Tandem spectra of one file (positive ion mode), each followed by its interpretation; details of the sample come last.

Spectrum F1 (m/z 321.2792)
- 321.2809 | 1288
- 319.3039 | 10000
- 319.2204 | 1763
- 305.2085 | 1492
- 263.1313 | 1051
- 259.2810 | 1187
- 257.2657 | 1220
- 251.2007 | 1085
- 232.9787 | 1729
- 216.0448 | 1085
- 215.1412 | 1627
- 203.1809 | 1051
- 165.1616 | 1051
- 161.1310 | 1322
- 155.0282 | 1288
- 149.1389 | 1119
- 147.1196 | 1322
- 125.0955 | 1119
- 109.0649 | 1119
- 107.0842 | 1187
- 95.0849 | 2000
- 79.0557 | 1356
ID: Tentative composition C21H37O2+. Some main peaks are unassigned, so the spectrum may be mixed. RT = 224 s

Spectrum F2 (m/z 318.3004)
- 318.3004 | 10000 [precursor]
- 302.2747 | 130
- 300.2930 | 421
- 300.2538 | 117
- 300.0297 | 140
- 297.1200 | 117
- 257.2664 | 611
- 256.2632 | 2223 [C16H34NO+ loss of C2H6O2]
- 245.2205 | 120
- 241.1959 | 144
- 174.0916 | 147
- 135.1160 | 144 [C10H15+]
- 133.1022 | 210 [C10H13+]
- 129.0778 | 124
- 125.1364 | 120
- 123.0827 | 144
- 121.1014 | 200 [C9H13+]
- 121.0637 | 207
- 102.0915 | 381 [C5H12NO+]
- 95.0867 | 210 [C7H11+]
- 93.0715 | 187
- 88.0757 | 841 [C4H10NO+]
ID: C18H40NO3+; most likely C18H39NO3 as [M+H]+. No structure assigned. Confidence 0.76. RT = 226 s

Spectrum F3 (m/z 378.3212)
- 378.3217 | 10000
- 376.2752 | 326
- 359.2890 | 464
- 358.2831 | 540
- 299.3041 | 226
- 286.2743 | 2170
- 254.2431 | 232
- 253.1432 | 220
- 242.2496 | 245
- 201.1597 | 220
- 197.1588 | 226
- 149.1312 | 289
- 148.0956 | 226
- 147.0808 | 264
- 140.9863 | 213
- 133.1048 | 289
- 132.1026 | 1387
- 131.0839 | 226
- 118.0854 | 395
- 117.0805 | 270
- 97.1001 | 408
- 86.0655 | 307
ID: Low-mass fragments fit 118.0854 C5H12NO2+. Tentative formulas, best first: C20H44NO5+, score 0.22. RT = 227 s

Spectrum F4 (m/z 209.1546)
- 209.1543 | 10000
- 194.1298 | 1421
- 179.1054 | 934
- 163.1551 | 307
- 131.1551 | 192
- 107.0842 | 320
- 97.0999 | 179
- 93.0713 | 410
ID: Tentative composition C13H21O2+. The call may need more than this one scan. RT = 228 s

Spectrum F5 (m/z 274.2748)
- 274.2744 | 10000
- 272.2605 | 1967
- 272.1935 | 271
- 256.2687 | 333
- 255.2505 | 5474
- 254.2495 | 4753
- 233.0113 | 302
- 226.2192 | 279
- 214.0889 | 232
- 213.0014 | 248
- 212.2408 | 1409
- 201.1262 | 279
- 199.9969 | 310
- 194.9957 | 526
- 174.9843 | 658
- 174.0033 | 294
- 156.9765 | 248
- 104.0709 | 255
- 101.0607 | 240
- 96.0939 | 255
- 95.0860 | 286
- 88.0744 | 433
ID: Tentative composition C16H36NO2+. The call may need more than this one scan. RT = 234 s

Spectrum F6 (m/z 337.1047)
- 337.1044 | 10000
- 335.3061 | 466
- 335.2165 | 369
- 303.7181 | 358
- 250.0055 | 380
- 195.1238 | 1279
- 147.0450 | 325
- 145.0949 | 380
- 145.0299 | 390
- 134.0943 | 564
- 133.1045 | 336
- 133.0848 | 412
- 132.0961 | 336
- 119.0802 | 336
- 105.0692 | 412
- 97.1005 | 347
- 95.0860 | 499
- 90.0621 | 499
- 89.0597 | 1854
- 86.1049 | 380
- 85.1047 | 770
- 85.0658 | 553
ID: Low-mass fragments fit 97.1005 C7H13+, 95.0860 C7H11+, 89.0597 C4H9O2+, 85.0658 C5H9O+. Commonly read as 89.0597 (polyethylene glycol unit), though other structures fit. RT = 242 s

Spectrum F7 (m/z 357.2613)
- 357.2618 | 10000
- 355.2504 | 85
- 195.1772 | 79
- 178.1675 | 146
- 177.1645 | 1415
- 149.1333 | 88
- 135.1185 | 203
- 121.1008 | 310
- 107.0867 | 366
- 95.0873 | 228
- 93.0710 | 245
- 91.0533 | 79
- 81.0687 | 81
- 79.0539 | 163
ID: Low-mass fragments fit 149.1333 C11H17+, 107.0867 C8H11+, 93.0710 C7H9+, 79.0539 C6H7+. Tentative formulas, best first: C20H37O5+, score 0.20. RT = 245 s

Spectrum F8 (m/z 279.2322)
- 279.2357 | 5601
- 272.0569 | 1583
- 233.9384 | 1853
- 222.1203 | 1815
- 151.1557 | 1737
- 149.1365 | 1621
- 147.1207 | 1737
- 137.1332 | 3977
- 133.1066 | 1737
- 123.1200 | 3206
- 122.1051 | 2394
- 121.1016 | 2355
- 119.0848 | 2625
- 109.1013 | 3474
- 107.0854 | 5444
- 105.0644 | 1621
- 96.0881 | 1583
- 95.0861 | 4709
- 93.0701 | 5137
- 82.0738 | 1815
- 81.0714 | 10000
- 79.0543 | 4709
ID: Low-mass fragments fit 137.1332 C10H17+, 121.1016 C9H13+, 109.1013 C8H13+, 107.0854 C8H11+, 95.0861 C7H11+, 93.0701 C7H9+, 79.0543 C6H7+. RT = 247 s

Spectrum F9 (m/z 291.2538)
- 289.2986 | 750
- 289.2569 | 545
- 249.1897 | 1569
- 245.1323 | 773
- 242.2507 | 568
- 240.0084 | 909
- 231.2149 | 591
- 222.0708 | 591
- 154.1154 | 909
- 153.1275 | 454 [C10H17O+]
- 151.0963 | 10000 [C6H15O4+]
- 133.0859 | 704
- 98.9802 | 1091
- 90.0634 | 523
- 89.0599 | 6704
- 88.0742 | 704
ID: C16H35O4+; most likely C16H34O4 as [M+H]+. No structure assigned. Likely class: Organooxygen compounds. Confidence 0.75. RT = 248 s.
Ranked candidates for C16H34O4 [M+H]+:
  2-[2-(2-decoxyethoxy)ethoxy]ethanol, CCCCCCCCCCOCCOCCOCCO, p=16%
  2-[2-[2-(7-methylnonoxy)ethoxy]ethoxy]ethanol, CCC(C)CCCCCCOCCOCCOCCO, p=10%
  2-[2-[2-(8-methylnonoxy)ethoxy]ethoxy]ethanol, CC(C)CCCCCCCOCCOCCOCCO, p=9%
  2-[2-[2-(3-methylnonoxy)ethoxy]ethoxy]ethanol, CCCCCCC(C)CCOCCOCCOCCO, p=5%
  2-[2-[2-(4-methylnonoxy)ethoxy]ethoxy]ethanol, CCCCCC(C)CCCOCCOCCOCCO, p=4%
  other, p=56%

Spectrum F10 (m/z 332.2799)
- 332.2820 | 5122 [precursor]
- 313.2244 | 404
- 233.1613 | 456
- 95.0867 | 749 [C7H11+]
- 88.0483 | 620
- 87.0445 | 10000 [C4H7O2+]
ID: Tentative composition C18H38NO4+. Confidence 0.83. RT = 248 s

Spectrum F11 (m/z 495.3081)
- 493.3025 | 1093
- 492.9496 | 576
- 457.3368 | 878
- 440.3217 | 558
- 439.3178 | 1870 [C22H48O6P+ loss of C2O2]
- 229.0479 | 2864 [C6H14O7P+]
- 177.1129 | 795 [C8H17O4+]
- 173.0204 | 3914 [C3H10O6P+]
- 166.0927 | 806
- 165.0920 | 2340 [C10H13O2+]
- 155.0100 | 10000 [C3H8O5P+]
- 133.0859 | 3359 [C6H13O3+]
- 124.0809 | 908
- 121.0652 | 1395 [C8H9O+]
- 107.0696 | 543 [C4H11O3+]
- 102.0671 | 1093
- 98.9847 | 2839 [H4O4P+]
- 95.0856 | 904 [C7H11+]
- 89.0594 | 4077 [C4H9O2+]
- 85.1006 | 630 [C6H13+]
- 81.0714 | 605
- 80.0551 | 904
ID: Tentative composition C24H48O8P+. Likely class: Glycerophospholipids. Confidence 0.59. RT = 252 s

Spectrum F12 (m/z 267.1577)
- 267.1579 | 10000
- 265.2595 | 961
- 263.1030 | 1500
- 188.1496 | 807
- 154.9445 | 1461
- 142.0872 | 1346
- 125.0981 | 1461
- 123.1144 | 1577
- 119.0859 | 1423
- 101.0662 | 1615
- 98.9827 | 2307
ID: The ion is C13H24NaO4+. This ion alone may not settle the call. RT = 261 s

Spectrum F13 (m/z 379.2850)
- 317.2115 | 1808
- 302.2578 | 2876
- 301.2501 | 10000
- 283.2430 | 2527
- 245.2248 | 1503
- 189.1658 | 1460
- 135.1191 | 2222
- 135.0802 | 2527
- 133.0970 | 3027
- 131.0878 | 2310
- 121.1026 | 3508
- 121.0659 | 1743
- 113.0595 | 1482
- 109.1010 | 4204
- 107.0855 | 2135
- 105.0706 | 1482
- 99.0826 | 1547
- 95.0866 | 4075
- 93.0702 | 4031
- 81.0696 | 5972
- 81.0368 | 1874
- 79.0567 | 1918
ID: Tentative composition C23H39O4+. RT = 262 s

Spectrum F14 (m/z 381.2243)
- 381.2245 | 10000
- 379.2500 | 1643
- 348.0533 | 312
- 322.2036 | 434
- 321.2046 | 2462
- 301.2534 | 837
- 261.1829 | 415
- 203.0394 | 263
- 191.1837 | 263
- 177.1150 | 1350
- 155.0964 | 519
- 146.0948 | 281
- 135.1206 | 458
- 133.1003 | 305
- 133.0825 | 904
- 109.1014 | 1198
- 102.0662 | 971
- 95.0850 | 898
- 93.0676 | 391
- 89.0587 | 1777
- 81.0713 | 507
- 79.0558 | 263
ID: Tentative composition C19H34NaO6+. This scan alone may not settle the call. RT = 269 s

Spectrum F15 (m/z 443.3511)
- 443.3516 | 10000 [precursor]
- 303.2302 | 406
- 285.2249 | 224
- 249.1858 | 237 [C16H25O2+]
- 205.1979 | 314
- 201.1644 | 304 [C15H21+]
- 189.1662 | 260
- 183.1178 | 239 [C14H15+]
- 177.1644 | 441 [C13H21+]
- 175.1475 | 546 [C13H19+]
- 169.1034 | 264
- 163.1464 | 346
- 161.1322 | 574 [C12H17+]
- 147.1181 | 242 [C11H15+]
- 135.1169 | 474 [C10H15+]
- 133.0993 | 357
- 123.1168 | 297 [C9H15+]
- 121.1019 | 673 [C9H13+]
- 119.0858 | 482 [C9H11+]
- 109.0999 | 347
- 107.0866 | 331 [C8H11+]
- 95.0856 | 488 [C7H11+]
ID: The ion is C29H47O3+. This scan alone may not settle the call. Confidence 0.95. RT = 269 s

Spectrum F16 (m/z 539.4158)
- 377.2128 | 534
- 371.2255 | 897
- 333.1880 | 479
- 283.1715 | 622
- 257.2500 | 804 [C16H33O2+]
- 221.1388 | 1221 [C10H21O5+]
- 213.2228 | 1375 [C14H29O+]
- 188.1012 | 497
- 177.1125 | 2866 [C8H17O4+]
- 169.1933 | 1045
- 145.0859 | 799 [C7H13O3+]
- 135.1035 | 622
- 134.0922 | 673
- 133.0869 | 8188 [C6H13O3+]
- 131.0723 | 464
- 117.0908 | 1087 [C6H13O2+]
- 107.0701 | 534 [C4H11O3+]
- 102.0708 | 469
- 99.1161 | 873 [C7H15+]
- 89.0603 | 10000 [C4H9O2+]
- 85.1019 | 1031 [C6H13+]
- 83.0872 | 859
ID: C28H59O9+; most likely C28H58O9 as [M+H]+. No structure assigned. Confidence 0.88. RT = 280 s.
Ranked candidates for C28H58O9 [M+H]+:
  Octaethylene glycol monododecyl ether, CCCCCCCCCCCCOCCOCCOCCOCCOCCOCCOCCOCCO, p=47%
  CC(C)CC(C)CC(CC(C)C)OCCOCCOCCOCCOCCOCCOCCOCCO, p=5%
  other, p=48%

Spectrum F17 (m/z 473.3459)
- 473.3457 | 10000 [precursor]
- 437.3317 | 175
- 409.3477 | 321
- 251.0477 | 256
- 233.2259 | 170
- 232.2162 | 199
- 231.2088 | 1337
- 203.1766 | 209
- 175.1477 | 352 [C13H19+]
- 161.1320 | 243 [C12H17+]
- 153.0419 | 201
- 147.1149 | 337
- 133.0863 | 214
- 121.1016 | 272 [C9H13+]
- 120.0909 | 185
- 119.0844 | 329
- 109.0985 | 170
- 105.0698 | 196 [C8H9+]
- 95.0862 | 434 [C7H11+]
- 93.0702 | 183 [C7H9+]
- 91.0558 | 428
- 79.0568 | 188
ID: C24H50NaO7+; most likely C24H50O7 as [M+Na]+. No structure assigned. Likely class: Organooxygen compounds. This ion alone may not settle the call. Confidence 0.89. RT = 287 s

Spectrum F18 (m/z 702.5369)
- 702.5367 | 10000 [precursor]
- 686.5154 | 1737
- 685.5122 | 4910 [C35H73O12+ loss of NH3]
- 503.3097 | 936 [C22H47O12+]
- 459.2787 | 293 [C20H43O11+]
- 353.2211 | 356
- 315.2899 | 1731 [C19H39O3+]
- 309.1909 | 612 [C14H29O7+]
- 283.2503 | 311
- 271.2646 | 1566 [C17H35O2+]
- 265.1612 | 510 [C19H21O+]
- 227.2395 | 482
- 221.1385 | 1547 [C10H21O5+]
- 183.2090 | 385
- 178.1153 | 381
- 177.1133 | 3503 [C8H17O4+]
- 175.0954 | 304
- 133.0859 | 4329 [C6H13O3+]
- 117.0898 | 514
- 89.0606 | 4617 [C4H9O2+]
- 87.0451 | 754 [C4H7O2+]
- 85.1024 | 930 [C6H13+]
ID: Tentatively CCCCCCCCCCCCCOCCOCCOCCOCCOCCOCCOCCOCCOCCOCCOCCO or a related isomer (C35H72O12, [M+NH4]+). Likely class: Organooxygen compounds. Confidence 0.52. RT = 292 s.
Ranked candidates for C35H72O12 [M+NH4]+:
  CCCCCCCCCCCCCOCCOCCOCCOCCOCCOCCOCCOCCOCCOCCOCCO, p=41%
  CC(C)CCCCCCCCCCOCCOCCOCCOCCOCCOCCOCCOCCOCCOCCOCCO, p=7%
  other, p=52%

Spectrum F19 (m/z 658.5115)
- 658.5111 | 10000 [precursor]
- 643.4969 | 633
- 642.4853 | 1526
- 641.4850 | 6450 [C33H69O11+ loss of NH3]
- 597.4632 | 511 [C31H65O10+ loss of C2H7NO]
- 459.2781 | 1179 [C20H43O11+]
- 327.2032 | 456 [C14H31O8+]
- 315.2884 | 1592 [C19H39O3+]
- 311.2612 | 491
- 271.2659 | 1952 [C17H35O2+]
- 265.1658 | 720 [C12H25O6+]
- 227.2410 | 458
- 221.1410 | 967 [C13H19NO2+•]
- 183.2104 | 441 [C13H27+]
- 177.1134 | 3850 [C8H17O4+]
- 133.0869 | 5752 [C6H13O3+]
- 117.0915 | 585 [C6H13O2+]
- 103.0402 | 443 [C4H7O3+]
- 95.0861 | 607 [C7H11+]
- 89.0602 | 6875 [C4H9O2+]
- 87.0442 | 613 [C4H7O2+]
- 85.1010 | 1033 [C6H13+]
ID: Tentatively C13-Alcohol-10-ethoxylate, CCCCCCCCCCCCCOCCOCCOCCOCCOCCOCCOCCOCCOCCOCCO or a related isomer (C33H68O11, [M+NH4]+). Likely class: Organooxygen compounds. Confidence 0.52. RT = 294 s.
Ranked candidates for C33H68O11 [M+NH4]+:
  C13-Alcohol-10-ethoxylate, CCCCCCCCCCCCCOCCOCCOCCOCCOCCOCCOCCOCCOCCOCCO, p=40%
  CC(C)CCCCCCCCCCOCCOCCOCCOCCOCCOCCOCCOCCOCCOCCO, p=7%
  other, p=53%

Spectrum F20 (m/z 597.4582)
- 597.4567 | 804 [precursor]
- 415.2541 | 975 [C18H39O10+]
- 315.2915 | 771 [C19H39O3+]
- 283.1729 | 471
- 271.2628 | 1687 [C17H35O2+]
- 227.2385 | 690 [C15H31O+]
- 221.1393 | 1293 [C10H21O5+]
- 183.2108 | 1317 [C13H27+]
- 177.1122 | 4136 [C8H17O4+]
- 175.0966 | 544 [C8H15O4+]
- 133.0864 | 9067 [C6H13O3+]
- 127.1483 | 852 [C9H19+]
- 117.0922 | 1001 [C6H13O2+]
- 113.1338 | 620 [C8H17+]
- 111.1167 | 439 [C8H15+]
- 107.0706 | 424 [C4H11O3+]
- 99.1175 | 525 [C7H15+]
- 97.1030 | 456
- 89.0600 | 10000 [C4H9O2+]
- 87.0438 | 583 [C4H7O2+]
- 85.1019 | 1725 [C6H13+]
- 83.0866 | 705 [C6H11+]
ID: C31H65O10+; most likely C31H64O10 as [M+H]+. No structure assigned. Likely class: Organooxygen compounds. Confidence 0.82. RT = 295 s.
Ranked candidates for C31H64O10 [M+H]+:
  CCCCCCCCCCCCCOCCOCCOCCOCCOCCOCCOCCOCCOCCO, p=29%
  CCCCCCCCCCC(C)COCCOCCOCCOCCOCCOCCOCCOCCOCCO, p=4%
  CC(C)CCCCCCCCCCOCCOCCOCCOCCOCCOCCOCCOCCOCCO, p=4%
  CCCCCCCC(CCCCC)OCCOCCOCCOCCOCCOCCOCCOCCOCCO, p=3%
  other, p=60%

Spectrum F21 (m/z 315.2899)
- 313.2272 | 3391
- 295.2828 | 2217
- 279.2749 | 1740
- 266.2825 | 1913
- 261.2601 | 6304 [C19H33+ loss of 3 H2O]
- 205.9256 | 1565
- 150.1371 | 1696
- 149.1299 | 1609
- 135.1163 | 5781 [C10H15+]
- 123.1173 | 3130 [C9H15+]
- 121.1021 | 3218 [C9H13+]
- 109.1029 | 9780
- 97.1009 | 5391 [C7H13+]
- 97.0661 | 1478 [C6H9O+]
- 95.0861 | 10000 [C7H11+]
- 95.0446 | 1913
- 93.0695 | 3652 [C7H9+]
- 89.0598 | 1478
- 85.0646 | 1434 [C5H9O+]
- 83.0868 | 1696 [C6H11+]
- 81.0709 | 7915 [C6H9+]
- 79.0551 | 5479 [C6H7+]
ID: C19H39O3+; most likely C19H38O3 as [M+H]+. No structure assigned. Confidence 0.89. RT = 303 s

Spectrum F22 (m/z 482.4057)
- 482.4044 | 1051 [precursor]
- 467.3781 | 526
- 466.3796 | 1431
- 465.3782 | 10000 [C25H53O7+ loss of NH3]
- 315.2931 | 848
- 283.1767 | 4214 [C12H27O7+]
- 271.2638 | 1046
- 239.1502 | 999 [C10H23O6+]
- 227.2391 | 598 [C15H31O+]
- 221.1398 | 1176
- 183.2125 | 1061 [C13H27+]
- 178.1148 | 447
- 177.1123 | 3464
- 141.1638 | 682 [C10H21+]
- 133.0854 | 6895
- 127.1464 | 703
- 113.1326 | 859 [C8H17+]
- 99.1177 | 468 [C7H15+]
- 97.1010 | 635 [C7H13+]
- 90.0625 | 822
- 89.0600 | 7090
- 85.1001 | 775
ID: C25H56NO7+; most likely C25H52O7 as [M+NH4]+. No structure assigned. Likely class: Organooxygen compounds. Confidence 0.88. RT = 306 s.
Ranked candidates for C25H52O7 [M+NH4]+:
  CCCCCCCCCCCCCOCCOCCOCCOCCOCCOCCO, p=33%
  CC(C)CCCCCCCCCCOCCOCCOCCOCCOCCOCCO, p=15%
  other, p=52%

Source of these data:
Species: Homo sapiens
Acquired on: maXis
Preparation in this study: Fecal extracts analysed by untargeted LC-MS/MS on a Bruker maXis qTOF mass spectrometer.
This injection: method: maXis qTOF LC-MS/MS; material: feces; plant types per week: fewer than 5
Study: Feature-Based Molecular Networking Workshop - American Gut subset with metadata for plant consumption
Keywords: AMG, workshop, feature-based molecular networking
